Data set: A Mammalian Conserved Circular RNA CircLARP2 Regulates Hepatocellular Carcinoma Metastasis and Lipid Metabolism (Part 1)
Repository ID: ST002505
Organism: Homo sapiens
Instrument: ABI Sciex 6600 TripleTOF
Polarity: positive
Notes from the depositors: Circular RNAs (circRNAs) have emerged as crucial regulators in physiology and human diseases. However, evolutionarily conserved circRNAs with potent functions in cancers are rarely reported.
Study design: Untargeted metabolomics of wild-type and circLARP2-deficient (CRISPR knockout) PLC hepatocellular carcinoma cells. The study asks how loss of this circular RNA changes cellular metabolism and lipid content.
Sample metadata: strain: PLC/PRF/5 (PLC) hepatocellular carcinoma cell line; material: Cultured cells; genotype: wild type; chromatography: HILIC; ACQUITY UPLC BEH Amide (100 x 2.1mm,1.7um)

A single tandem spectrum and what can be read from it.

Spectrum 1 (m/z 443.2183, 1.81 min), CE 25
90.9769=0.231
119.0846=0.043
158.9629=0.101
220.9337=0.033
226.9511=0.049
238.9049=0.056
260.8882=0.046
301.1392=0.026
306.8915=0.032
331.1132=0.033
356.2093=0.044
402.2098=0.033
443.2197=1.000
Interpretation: The ion is C24H36KO5+. Another ion of the same compound would help confirm this.
